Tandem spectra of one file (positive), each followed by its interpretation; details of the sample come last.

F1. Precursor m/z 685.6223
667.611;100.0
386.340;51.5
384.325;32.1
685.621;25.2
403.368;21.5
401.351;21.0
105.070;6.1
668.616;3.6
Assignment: Likely formula C44H80N2O3 ([M+H]+, ion C44H81N2O3+). RT = 663 s.
Peak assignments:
- 105.070 = C8H9+
- 384.325 = C26H42NO+
- 386.340 = C26H44NO+
- 401.351 = C26H45N2O+
- 403.368 = C26H47N2O+
- 667.611 = C44H79N2O2+
- 685.621 = precursor
Ranked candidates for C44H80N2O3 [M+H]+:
- CCCCCCCCCCCCCCCCCC(=O)NCc1cccc(CNC(=O)CCCCCCCCCCC(O)CCCCCC)c1 (23%)
- CCCCCCCCCCCCCCCCCC(=O)NCc1cccc(CNC(=O)CCCCCCCCCCCCCCCCCO)c1 (in silico) (3%)
- something else (74%)

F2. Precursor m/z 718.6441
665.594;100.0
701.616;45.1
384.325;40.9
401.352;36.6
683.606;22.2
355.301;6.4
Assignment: Likely formula C44H80N2O4 ([M+NH4]+, ion C44H84N3O4+). RT = 663 s.
Peak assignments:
- 355.301 = C25H39O+
- 401.352 = C26H45N2O+
- 665.594 = C44H77N2O2+
- 683.606 = C44H79N2O3+
- 701.616 = C44H81N2O4+
Ranked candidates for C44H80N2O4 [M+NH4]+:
- CCCCCCC(O)CCCCCCCCCCC(=O)NCc1cccc(CNC(=O)CCCCCCCCCCC(O)CCCCCC)c1 (30%)
- CCCCCCC(O)CCCCCCCCCCC(=O)NCc1ccc(CNC(=O)CCCCCCCCCCC(O)CCCCCC)cc1 (8%)
- something else (62%)

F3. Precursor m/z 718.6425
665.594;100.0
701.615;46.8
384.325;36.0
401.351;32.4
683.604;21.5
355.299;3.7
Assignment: Likely formula C44H80N2O4 ([M+NH4]+, ion C44H84N3O4+). RT = 666 s.
Peak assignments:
- 401.351 = C26H45N2O+
- 665.594 = C44H77N2O2+
- 683.604 = C44H79N2O3+
- 701.615 = C44H81N2O4+
Ranked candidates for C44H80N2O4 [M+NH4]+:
- CCCCCCC(O)CCCCCCCCCCC(=O)NCc1cccc(CNC(=O)CCCCCCCCCCC(O)CCCCCC)c1 (30%)
- CCCCCCC(O)CCCCCCCCCCC(=O)NCc1ccc(CNC(=O)CCCCCCCCCCC(O)CCCCCC)cc1 (8%)
- something else (62%)

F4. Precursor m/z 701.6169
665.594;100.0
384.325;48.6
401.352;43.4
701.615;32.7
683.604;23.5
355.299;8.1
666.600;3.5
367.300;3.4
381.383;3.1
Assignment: [M+H]+ of C44H80N2O4; a weak lead is CCCCCCC(O)CCCCCCCCCCC(=O)NCc1cccc(CNC(=O)CCCCCCCCCCC(O)CCCCCC)c1 or something close to it. RT = 667 s.
Peak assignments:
- 384.325 = C26H42NO+
- 401.352 = C26H45N2O+
- 665.594 = C44H77N2O2+
- 683.604 = C44H79N2O3+
- 701.615 = precursor
Ranked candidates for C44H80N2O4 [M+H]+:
- CCCCCCC(O)CCCCCCCCCCC(=O)NCc1cccc(CNC(=O)CCCCCCCCCCC(O)CCCCCC)c1 (55%)
- CCCCCCC(O)CCCCCCCCCCC(=O)NCc1ccc(CNC(=O)CCCCCCCCCCC(O)CCCCCC)cc1 (5%)
- something else (40%)

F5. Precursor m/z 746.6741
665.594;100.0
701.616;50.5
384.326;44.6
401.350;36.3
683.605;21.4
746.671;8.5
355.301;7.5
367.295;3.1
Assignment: Mass differences fit C2H7N to 701.616. Tentative formulas, best first: C46H88N3O4+ (98% of fragment height). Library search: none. RT = 667 s

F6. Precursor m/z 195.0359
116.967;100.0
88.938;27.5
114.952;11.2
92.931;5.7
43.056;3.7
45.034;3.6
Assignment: Reads as inorganic or metal-containing ion. RT = 668 s

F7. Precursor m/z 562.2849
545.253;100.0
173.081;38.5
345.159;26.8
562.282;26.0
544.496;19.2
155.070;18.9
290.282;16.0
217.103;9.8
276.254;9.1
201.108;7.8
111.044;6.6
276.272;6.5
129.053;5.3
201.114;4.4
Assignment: Tentative composition C26H44NO12+. RT = 668 s

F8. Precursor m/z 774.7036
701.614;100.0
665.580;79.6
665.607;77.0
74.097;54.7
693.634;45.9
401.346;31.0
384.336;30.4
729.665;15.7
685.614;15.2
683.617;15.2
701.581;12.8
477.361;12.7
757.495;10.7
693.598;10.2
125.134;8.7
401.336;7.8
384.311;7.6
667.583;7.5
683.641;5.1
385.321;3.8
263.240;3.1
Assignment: Small ions: 125.134 C9H17+, 74.097 C4H12N+. No formula scored well. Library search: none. RT = 668 s

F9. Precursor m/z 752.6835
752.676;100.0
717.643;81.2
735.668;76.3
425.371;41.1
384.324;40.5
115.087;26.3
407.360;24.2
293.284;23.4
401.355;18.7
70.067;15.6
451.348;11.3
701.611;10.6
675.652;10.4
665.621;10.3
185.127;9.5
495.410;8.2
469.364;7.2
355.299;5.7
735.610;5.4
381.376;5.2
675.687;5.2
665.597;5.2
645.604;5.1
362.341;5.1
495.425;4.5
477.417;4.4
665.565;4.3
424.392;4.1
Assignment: Mass differences fit H2O + NH3 to 717.643. Small ions: 115.087 C5H11N2O+, 70.067 C4H8N+. Commonly read as 70.067 (proline immonium), though other structures fit. No formula scored well. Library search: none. RT = 672 s

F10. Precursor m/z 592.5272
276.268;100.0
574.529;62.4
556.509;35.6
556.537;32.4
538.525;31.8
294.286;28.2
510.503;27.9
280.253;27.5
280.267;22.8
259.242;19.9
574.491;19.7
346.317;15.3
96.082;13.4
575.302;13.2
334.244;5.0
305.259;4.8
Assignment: A weak lead: Cer 37:3;O3, C37H69NO4, [M+H]+. RT = 673 s.
Peak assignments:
- 96.082 = C6H10N+
- 259.242 = C19H31+
- 276.268 = C19H34N+
- 510.503 = C36H64N+
- 538.525 = C34H68NO3+
- 556.509 = C37H66NO2+

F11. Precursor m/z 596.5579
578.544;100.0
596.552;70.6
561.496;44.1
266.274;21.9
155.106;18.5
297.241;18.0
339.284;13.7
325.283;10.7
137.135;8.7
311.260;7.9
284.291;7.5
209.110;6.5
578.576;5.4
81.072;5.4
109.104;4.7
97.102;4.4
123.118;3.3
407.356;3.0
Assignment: Mass differences fit H2O to 578.544. No formula scored well. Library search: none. RT = 673 s

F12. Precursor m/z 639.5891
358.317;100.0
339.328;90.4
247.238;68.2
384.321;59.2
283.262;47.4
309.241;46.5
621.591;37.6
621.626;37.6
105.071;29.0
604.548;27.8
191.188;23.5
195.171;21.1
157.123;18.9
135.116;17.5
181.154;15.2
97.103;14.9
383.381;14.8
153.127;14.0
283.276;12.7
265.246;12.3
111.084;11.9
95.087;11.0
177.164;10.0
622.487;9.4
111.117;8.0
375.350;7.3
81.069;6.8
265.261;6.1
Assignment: Tentative composition C40H79O5+. A better scan would help confirm this. RT = 674 s

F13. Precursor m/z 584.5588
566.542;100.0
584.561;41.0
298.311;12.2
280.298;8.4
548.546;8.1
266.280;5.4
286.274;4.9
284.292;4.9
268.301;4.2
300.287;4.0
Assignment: Tentative composition C36H74NO4+. Another ion of the same compound would help confirm this. RT = 675 s

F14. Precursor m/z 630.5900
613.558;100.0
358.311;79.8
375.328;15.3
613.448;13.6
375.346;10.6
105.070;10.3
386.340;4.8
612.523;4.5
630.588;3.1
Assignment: Tentative composition C40H76N3O2+. A better scan would help confirm this. RT = 675 s.
Peak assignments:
- 105.070 = C8H9+
- 358.311 = C24H40NO+
- 375.328 = C25H43O2+
- 386.340 = C26H44NO+
- 630.588 = precursor

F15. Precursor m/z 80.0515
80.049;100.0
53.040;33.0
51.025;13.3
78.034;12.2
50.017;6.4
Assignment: Composition C5H6N+; not identified further. RT = 677 s

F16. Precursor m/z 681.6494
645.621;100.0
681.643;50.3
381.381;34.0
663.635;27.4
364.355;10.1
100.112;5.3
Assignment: Likely formula C42H84N2O4 ([M+H]+, ion C42H85N2O4+). RT = 680 s

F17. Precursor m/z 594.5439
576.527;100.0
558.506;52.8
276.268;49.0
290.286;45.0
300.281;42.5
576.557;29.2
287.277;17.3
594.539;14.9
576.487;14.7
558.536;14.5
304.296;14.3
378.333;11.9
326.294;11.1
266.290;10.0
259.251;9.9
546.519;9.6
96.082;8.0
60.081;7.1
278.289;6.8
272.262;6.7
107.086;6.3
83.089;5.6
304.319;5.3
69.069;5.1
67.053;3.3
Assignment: Tentative composition C37H72NO4+. RT = 688 s.
Peak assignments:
- 60.081 = C3H10N+
- 69.069 = C5H9+
- 96.082 = C6H10N+
- 107.086 = C8H11+
- 276.268 = C19H34N+
- 290.286 = C20H36N+
- 378.333 = C24H44NO2+
- 546.519 = C36H68NO2+
- 594.539 = precursor

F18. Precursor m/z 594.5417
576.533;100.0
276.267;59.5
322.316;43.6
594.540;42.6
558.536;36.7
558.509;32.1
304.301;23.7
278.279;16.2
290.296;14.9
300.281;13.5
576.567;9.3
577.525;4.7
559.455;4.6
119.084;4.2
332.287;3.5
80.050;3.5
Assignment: A weak lead: Cer 37:2;O3, C37H71NO4, [M+H]+. A better scan would help confirm this. RT = 691 s.
Peak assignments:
- 276.267 = C19H34N+
- 304.301 = C21H38N+
- 576.533 = C37H70NO3+
- 577.525 = C37H69O4+
- 594.540 = precursor

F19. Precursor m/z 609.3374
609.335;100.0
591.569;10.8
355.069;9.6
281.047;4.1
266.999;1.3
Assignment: Tentative composition C34H50NaO8+. Another ion of the same compound would help confirm this. RT = 693 s

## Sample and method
Source given for the study: unidentified soil organisms
Instrument: TripleTOF 5600
Material: soil
Method: positive mode, TripleTOF 5600
Project: Nitrogen deposition soil samples
